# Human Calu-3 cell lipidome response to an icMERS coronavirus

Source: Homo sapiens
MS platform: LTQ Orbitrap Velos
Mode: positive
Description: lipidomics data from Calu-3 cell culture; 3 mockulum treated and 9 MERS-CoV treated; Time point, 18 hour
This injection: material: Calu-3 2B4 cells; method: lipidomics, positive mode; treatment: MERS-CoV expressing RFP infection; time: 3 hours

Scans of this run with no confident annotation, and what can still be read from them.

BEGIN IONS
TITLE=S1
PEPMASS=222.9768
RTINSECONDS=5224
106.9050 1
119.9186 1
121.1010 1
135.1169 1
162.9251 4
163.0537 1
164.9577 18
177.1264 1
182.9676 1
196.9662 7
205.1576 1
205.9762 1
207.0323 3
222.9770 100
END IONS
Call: Reads as inorganic or metal-containing ion. (p = 0.80)

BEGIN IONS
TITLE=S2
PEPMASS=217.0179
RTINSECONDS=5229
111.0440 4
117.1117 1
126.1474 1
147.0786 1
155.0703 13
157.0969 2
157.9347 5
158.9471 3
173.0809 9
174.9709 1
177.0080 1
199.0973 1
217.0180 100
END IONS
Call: By mass alone: 111.0440 C6H7O2+.

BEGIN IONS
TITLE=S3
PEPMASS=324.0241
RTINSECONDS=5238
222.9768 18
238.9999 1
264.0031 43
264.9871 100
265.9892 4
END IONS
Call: Precursor loses C2H4O2 to 264.0031. Formula candidates: C8H16KNO8P+ (87% of fragment height).

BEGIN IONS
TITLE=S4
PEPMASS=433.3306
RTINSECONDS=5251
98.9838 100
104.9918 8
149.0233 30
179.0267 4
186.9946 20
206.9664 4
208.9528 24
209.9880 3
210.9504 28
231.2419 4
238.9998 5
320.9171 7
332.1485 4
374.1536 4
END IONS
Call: Ion formula probably C27H45O4+. This scan alone may not settle the call. Some main peaks are unassigned, so the spectrum may be mixed.

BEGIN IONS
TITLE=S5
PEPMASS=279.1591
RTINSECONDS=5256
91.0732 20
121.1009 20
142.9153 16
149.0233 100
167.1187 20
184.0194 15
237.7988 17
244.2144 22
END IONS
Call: Ion C16H23O4+, likely [M+H]+ of C16H22O4; structure open. (p = 0.82).
Peak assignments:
  m/z 121.1009 C9H13+
  m/z 149.0233 C8H5O3+
Structure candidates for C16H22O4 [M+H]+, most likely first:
  Dibutyl phthalate, CCCCOC(=O)c1ccccc1C(=O)OCCCC 0.31
  something else 0.69

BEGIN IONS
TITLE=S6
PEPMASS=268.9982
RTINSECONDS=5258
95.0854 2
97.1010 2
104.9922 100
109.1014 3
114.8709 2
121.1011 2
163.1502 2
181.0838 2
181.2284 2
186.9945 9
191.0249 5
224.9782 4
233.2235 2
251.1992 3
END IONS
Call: Reads as salt cluster ion (C6H9O6Na4+). (p = 0.97)

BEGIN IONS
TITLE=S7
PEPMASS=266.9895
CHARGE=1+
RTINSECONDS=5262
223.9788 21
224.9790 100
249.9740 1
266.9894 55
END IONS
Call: Reads as inorganic or metal-containing ion. (p = 0.80)

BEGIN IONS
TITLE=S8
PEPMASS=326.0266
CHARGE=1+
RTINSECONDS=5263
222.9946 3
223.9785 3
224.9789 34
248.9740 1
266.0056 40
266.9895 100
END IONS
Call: Precursor loses C2H4O2 to 266.0056. Formula candidates: C14H7F3NO5+ (90% of fragment height).

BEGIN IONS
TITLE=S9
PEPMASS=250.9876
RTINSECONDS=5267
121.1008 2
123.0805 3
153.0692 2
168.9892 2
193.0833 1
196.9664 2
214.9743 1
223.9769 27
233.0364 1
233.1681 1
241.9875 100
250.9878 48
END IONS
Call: Reads as inorganic or metal-containing ion. (p = 0.80)

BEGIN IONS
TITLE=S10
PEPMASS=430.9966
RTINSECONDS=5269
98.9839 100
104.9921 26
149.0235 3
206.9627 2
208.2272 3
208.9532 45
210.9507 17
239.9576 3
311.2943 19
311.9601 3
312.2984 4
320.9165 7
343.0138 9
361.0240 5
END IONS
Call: Formula candidates: C13H13N4O7P2S+ (77% of fragment height).

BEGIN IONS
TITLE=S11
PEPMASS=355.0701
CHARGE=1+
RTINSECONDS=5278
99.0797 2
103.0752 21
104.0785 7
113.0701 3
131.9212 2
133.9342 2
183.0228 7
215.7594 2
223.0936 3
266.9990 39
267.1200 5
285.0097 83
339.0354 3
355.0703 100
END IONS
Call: Reads as siloxane background ion. (p = 0.95)

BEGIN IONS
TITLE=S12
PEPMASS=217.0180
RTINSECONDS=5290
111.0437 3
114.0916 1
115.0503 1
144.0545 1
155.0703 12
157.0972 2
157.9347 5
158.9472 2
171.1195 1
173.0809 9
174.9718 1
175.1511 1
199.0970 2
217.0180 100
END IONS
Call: Not annotated.

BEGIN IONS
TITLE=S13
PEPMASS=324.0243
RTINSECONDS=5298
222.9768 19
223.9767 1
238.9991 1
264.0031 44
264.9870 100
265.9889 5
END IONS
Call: Precursor loses C2H4O2 to 264.0031. Formula candidates: C8H16KNO8P+ (82% of fragment height). The first would be C8H16NO8P as [M+K]+. If C8H16KNO8P+: peaks explained: 264.9870 C6H11KO7P+, 264.0031 C6H12KNO6P+, 222.9768 C4H9KO6P+.

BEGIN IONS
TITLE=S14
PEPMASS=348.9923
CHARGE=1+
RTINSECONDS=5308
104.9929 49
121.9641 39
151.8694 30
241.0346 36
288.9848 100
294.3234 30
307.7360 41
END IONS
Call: Reads as inorganic or metal-containing ion. (p = 0.65)

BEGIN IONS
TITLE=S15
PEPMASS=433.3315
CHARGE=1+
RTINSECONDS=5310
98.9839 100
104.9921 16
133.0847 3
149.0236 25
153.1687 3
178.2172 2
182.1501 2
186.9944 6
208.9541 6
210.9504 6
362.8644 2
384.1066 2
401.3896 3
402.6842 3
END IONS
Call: Ion formula probably C27H45O4+. This scan alone may not settle the call. Some main peaks are unassigned, so the spectrum may be mixed.

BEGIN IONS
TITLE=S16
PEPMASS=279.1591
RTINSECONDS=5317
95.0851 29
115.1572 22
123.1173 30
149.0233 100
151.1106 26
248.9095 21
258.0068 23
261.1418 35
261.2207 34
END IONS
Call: Ion C16H23O4+, likely [M+H]+ of C16H22O4; structure open.

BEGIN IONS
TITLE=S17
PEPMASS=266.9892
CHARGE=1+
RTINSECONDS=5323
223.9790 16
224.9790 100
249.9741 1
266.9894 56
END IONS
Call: Reads as inorganic or metal-containing ion. (p = 0.80)

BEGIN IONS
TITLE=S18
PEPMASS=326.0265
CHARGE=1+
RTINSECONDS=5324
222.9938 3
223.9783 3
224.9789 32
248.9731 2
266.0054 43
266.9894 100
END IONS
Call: Precursor loses C2H4O2 to 266.0054. Formula candidates: C14H7F3NO5+ (89% of fragment height).

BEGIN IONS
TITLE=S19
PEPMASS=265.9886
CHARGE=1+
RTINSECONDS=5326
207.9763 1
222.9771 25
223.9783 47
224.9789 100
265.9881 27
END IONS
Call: Reads as inorganic or metal-containing ion. (p = 0.80)

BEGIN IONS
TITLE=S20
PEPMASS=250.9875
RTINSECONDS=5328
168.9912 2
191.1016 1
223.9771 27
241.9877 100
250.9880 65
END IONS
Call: Reads as inorganic or metal-containing ion. (p = 0.80)

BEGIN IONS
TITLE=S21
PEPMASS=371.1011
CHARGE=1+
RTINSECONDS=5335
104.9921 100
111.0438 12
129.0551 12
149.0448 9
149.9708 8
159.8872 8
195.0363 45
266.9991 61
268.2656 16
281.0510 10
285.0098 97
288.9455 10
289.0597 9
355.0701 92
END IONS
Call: By mass alone: 129.0551 C6H9O3+, 111.0438 C6H7O2+.

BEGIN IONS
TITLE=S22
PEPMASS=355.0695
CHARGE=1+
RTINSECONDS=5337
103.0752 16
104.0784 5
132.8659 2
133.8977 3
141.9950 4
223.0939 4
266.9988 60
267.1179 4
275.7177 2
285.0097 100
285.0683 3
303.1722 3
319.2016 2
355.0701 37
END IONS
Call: Reads as siloxane background ion. (p = 0.95)

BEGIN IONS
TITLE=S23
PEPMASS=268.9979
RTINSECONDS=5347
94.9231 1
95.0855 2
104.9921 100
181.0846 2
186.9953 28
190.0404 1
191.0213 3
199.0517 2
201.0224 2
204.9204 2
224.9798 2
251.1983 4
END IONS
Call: Reads as salt cluster ion (C6H9O6Na4+). (p = 0.97)

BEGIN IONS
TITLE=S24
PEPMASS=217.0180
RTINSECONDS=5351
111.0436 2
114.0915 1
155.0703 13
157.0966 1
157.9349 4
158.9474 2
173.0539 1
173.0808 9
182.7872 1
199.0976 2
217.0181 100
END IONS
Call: No annotation.

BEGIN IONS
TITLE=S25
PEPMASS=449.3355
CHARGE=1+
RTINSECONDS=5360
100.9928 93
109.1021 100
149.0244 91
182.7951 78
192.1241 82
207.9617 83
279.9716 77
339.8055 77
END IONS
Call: Ion formula probably C26H45N2O4+. This scan alone may not settle the call.

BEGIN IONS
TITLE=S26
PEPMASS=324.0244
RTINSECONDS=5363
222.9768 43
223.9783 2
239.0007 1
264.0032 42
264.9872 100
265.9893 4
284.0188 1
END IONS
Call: Precursor loses C2H4O2 to 264.0032. Formula candidates: C8H16KNO8P+ (80% of fragment height). The first would be C8H16NO8P as [M+K]+. If C8H16KNO8P+: peaks explained: 264.9872 C6H11KO7P+, 264.0032 C6H12KNO6P+, 222.9768 C4H9KO6P+.

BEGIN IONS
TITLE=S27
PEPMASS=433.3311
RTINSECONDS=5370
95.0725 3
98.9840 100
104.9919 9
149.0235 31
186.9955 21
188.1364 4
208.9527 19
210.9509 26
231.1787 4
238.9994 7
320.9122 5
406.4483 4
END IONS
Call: Ion formula probably C27H45O4+. This scan alone may not settle the call. Some main peaks are unassigned, so the spectrum may be mixed.

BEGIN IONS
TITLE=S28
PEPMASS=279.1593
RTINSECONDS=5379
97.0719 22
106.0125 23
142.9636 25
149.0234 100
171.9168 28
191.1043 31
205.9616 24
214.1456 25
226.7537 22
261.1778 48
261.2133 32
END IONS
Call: Ion formula probably C16H23O4+.

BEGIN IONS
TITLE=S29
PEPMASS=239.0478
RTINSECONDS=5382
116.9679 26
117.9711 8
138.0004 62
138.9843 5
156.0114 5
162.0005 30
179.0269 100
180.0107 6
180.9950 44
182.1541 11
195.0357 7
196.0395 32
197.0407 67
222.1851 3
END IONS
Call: Reads as inorganic or metal-containing ion. This scan alone may not settle the call. (p = 0.78)
